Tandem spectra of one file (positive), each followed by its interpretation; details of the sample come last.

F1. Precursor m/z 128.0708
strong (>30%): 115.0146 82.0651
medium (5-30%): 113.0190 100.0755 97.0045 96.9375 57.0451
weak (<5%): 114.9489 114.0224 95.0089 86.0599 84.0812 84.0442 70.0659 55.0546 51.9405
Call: The ion is C6H10NO2+. Some main peaks are unassigned, so the spectrum may be mixed. RT = 10.4 min CE 32.

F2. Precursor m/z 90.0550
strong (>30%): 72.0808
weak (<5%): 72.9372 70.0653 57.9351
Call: Tentative composition C3H8NO2+. Some main peaks are unassigned, so the spectrum may be mixed. The spectrum may be mixed. RT = 10.4 min CE 32.

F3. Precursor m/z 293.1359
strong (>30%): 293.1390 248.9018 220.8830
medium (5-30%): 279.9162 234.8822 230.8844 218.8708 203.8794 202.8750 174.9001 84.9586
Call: Likely inorganic or metal-containing ion. Estimated probability 0.80. RT = 10.4 min CE 32.

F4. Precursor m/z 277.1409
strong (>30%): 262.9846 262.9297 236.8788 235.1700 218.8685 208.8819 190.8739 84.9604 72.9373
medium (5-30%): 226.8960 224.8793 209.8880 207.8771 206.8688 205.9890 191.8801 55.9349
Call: Likely inorganic or metal-containing ion. Estimated probability 0.80. RT = 10.4 min CE 32.

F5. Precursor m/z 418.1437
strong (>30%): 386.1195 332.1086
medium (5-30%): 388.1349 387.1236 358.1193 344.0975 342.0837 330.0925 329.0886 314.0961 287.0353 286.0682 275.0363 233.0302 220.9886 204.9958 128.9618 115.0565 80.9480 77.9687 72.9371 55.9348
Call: Likely iron adduct ion: FeC18H33NO4Cl+. Estimated probability 0.77. RT = 10.4 min CE 32.

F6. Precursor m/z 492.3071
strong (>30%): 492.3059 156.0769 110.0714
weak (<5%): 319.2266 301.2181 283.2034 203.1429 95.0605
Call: C26H42N3O6+; most likely C26H41N3O6 as [M+H]+. No structure assigned. Estimated probability 0.80. RT = 10.4 min CE 32.
Structure candidates for C26H41N3O6 [M+H]+, most likely first: 0.17 CCCCCC(O)C=CC1C(O)CC(=O)C1CCCCCCC(=O)NC(Cc1cnc[nH]1)C(=O)O (in silico); 0.83 something else
Assigned peaks: 110.0714 C5H8N3+; 156.0769 C6H10N3O2+; 492.3059 C26H42N3O6+ precursor

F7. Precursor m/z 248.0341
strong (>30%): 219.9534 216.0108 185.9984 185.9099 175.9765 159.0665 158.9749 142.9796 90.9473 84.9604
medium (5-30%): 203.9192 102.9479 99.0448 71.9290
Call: Likely inorganic or metal-containing ion. Estimated probability 0.80. RT = 10.4 min CE 32.

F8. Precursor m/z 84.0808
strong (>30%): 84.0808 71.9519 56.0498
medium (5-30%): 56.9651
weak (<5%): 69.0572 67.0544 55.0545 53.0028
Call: The ion is C5H10N+. A better scan would help confirm this. The spectrum may be mixed. RT = 10.4 min CE 32.

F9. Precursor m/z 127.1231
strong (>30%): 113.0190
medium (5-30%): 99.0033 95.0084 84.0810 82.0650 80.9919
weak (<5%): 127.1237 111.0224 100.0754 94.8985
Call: Fragments with one fitting formula: 84.0810 C5H10N+, 82.0650 C5H8N+. Possible markers: 84.0810 (lysine or pipecolate immonium). No confident formula. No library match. The spectrum may be mixed. RT = 10.4 min CE 32.

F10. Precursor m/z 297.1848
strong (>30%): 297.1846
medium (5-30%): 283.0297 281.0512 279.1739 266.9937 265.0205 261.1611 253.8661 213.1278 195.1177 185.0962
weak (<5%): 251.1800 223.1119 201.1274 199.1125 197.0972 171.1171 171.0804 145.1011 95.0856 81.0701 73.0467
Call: The ion is C20H25O2+. Estimated probability 1.00. The spectrum may be mixed. RT = 10.5 min CE 32.
Assigned peaks: 81.0701 C6H9+; 95.0856 C7H11+; 145.1011 C11H13+ (C9H12O2 lost); 171.0804 C12H11O+ (C8H14O lost); 171.1171 C13H15+ (C7H10O2 lost); 185.0962 C13H13O+ (C7H12O lost); 195.1177 C15H15+ (C5H10O2 lost); 197.0972 C14H13O+ (C6H12O lost); 199.1125 C14H15O+ (C6H10O lost); 201.1274 C14H17O+ (C6H8O lost); 213.1278 C15H17O+ (C5H8O lost); 223.1119 C16H15O+ (C4H10O lost); 251.1800 C19H23+ (CH2O2 lost); 279.1739 C20H23O+ (H2O lost); 297.1846 C20H25O2+ precursor

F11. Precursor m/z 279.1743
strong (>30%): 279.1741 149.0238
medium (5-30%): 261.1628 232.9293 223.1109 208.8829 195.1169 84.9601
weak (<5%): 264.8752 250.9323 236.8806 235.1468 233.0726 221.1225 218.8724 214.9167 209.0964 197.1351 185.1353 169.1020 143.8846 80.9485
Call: The ion is C20H23O+. A better scan would help confirm this. RT = 10.5 min CE 32.

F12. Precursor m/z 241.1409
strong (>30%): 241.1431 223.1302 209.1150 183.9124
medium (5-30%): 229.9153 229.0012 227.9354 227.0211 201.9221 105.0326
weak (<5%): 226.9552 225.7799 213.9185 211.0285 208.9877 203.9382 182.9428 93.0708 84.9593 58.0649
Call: Mass differences fit H2O to 223.1302, CH4O to 209.1150. No confident formula. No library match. RT = 10.5 min CE 32.

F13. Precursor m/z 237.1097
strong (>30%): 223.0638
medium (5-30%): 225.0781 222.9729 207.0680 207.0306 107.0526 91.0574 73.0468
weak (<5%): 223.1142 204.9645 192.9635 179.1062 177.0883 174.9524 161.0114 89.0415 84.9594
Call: Likely siloxane background ion. Estimated probability 0.95. The spectrum may be mixed. RT = 10.5 min CE 32.

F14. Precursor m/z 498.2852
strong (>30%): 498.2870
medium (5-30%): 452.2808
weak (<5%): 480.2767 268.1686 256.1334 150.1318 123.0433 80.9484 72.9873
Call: Tentative composition C29H40NO6+. RT = 10.5 min CE 32.

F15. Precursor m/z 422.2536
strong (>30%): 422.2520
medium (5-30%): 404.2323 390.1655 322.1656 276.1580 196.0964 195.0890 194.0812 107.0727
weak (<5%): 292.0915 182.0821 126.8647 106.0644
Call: Tentative composition C23H36NO6+. Estimated probability 0.51. RT = 10.5 min CE 32.
Assigned peaks: 106.0644 C7H8N+; 107.0727 C7H9N+•; 182.0821 C9H12NO3+; 194.0812 C10H12NO3+; 195.0890 C10H13NO3+•; 196.0964 C10H14NO3+; 322.1656 C17H24NO5+ (C6H12O lost); 422.2520 C23H36NO6+ precursor

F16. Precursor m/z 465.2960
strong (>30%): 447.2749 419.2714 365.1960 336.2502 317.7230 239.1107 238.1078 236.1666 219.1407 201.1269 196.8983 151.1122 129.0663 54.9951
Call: Tentative composition C25H41N2O6+. A better scan would help confirm this. Estimated probability 0.79. The spectrum may be mixed. RT = 10.5 min CE 32.
Assigned peaks: 129.0663 C5H9N2O2+; 151.1122 C10H15O+; 201.1269 C14H17O+; 238.1078 C12H16NO4+; 365.1960 C20H29O6+ (C5H12N2 lost)

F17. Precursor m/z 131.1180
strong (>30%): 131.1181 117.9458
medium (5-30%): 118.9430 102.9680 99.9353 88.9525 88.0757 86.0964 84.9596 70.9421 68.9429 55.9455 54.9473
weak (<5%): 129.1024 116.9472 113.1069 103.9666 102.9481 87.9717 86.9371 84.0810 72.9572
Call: Likely inorganic or metal-containing ion. Estimated probability 0.80. The spectrum may be mixed. RT = 10.5 min CE 32.

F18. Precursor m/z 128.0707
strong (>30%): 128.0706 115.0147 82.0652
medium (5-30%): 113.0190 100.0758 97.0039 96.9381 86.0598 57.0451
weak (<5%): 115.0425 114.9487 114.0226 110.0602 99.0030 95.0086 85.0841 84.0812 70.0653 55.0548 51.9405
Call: The ion is C6H10NO2+. A better scan would help confirm this. Some main peaks are unassigned, so the spectrum may be mixed. RT = 10.5 min CE 32.

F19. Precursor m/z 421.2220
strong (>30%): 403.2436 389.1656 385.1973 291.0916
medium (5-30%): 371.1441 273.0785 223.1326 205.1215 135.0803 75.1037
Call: The ion is C23H33O7+. A better scan would help confirm this. The spectrum may be mixed. RT = 10.5 min CE 32.

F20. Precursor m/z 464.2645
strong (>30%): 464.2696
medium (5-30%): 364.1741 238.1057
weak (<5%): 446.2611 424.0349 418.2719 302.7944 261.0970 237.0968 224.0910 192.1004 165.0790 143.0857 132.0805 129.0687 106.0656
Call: Fragments with one fitting formula: 143.0857 C11H11+, 132.0805 C9H10N+, 106.0656 C7H8N+. No confident formula. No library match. RT = 10.5 min CE 32.

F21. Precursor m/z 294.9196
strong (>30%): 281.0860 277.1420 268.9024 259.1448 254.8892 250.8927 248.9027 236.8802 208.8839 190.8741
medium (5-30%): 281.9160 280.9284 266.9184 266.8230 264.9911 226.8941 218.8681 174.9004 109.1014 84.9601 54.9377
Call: Likely inorganic or metal-containing ion. Estimated probability 0.80. The spectrum may be mixed. RT = 10.5 min CE 32.

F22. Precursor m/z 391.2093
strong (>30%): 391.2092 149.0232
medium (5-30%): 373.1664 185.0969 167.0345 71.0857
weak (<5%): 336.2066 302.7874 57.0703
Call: C20H32NaO6+; most likely C20H32O6 as [M+Na]+. No structure assigned. A better scan would help confirm this. Estimated probability 0.77. The spectrum may be mixed. RT = 10.5 min CE 32.
Assigned peaks: 57.0703 C4H9+; 71.0857 C5H11+; 149.0232 C8H5O3+; 167.0345 C8H7O4+; 185.0969 C13H13O+; 391.2092 C20H32NaO6+ precursor

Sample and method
Species: Homo sapiens
Acquired on: Thermo Q Exactive HF-X Orbitrap
Birth outcome: Not-live birth
Clinical group: low semen quality
Material: seminal plasma
Run details: chromatography: Reversed phase; Acquity UPLC HSS T3 C18 (100 x 2.1mm, 1.8um); seminal quality: LSQ
Project: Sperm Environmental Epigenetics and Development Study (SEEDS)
